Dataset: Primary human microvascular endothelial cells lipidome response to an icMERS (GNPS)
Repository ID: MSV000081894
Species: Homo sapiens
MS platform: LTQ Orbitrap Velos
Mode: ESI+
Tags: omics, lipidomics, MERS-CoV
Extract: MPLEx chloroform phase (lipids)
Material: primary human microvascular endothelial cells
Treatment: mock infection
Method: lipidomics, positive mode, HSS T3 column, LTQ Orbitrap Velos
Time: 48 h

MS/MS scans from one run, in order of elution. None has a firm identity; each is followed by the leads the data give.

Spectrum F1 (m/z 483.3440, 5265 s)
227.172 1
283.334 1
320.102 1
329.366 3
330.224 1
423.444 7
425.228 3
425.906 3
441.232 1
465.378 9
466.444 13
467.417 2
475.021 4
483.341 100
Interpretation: Tentative composition C29H48NaO4+. This ion alone may not settle the call.

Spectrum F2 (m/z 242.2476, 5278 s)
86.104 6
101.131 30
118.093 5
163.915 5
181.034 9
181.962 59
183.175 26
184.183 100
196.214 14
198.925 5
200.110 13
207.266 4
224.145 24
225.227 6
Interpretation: Tentative composition C15H32NO+. Some main peaks are unassigned, so the spectrum may be mixed.

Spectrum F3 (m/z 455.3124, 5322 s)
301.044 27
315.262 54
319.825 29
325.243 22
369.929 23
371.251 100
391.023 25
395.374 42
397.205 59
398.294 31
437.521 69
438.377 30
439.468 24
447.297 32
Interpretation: Tentative composition C27H44NaO4+. This scan alone may not settle the call.

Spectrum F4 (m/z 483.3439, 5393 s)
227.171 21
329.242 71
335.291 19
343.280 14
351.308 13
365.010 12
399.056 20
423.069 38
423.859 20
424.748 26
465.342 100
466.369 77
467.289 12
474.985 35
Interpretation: The ion is C29H48NaO4+. This scan alone may not settle the call.

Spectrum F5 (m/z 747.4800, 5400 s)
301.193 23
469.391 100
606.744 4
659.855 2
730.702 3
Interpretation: Tentative composition C44H68NaO8+.
Peak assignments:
m/z 469.391 C28H53O5+
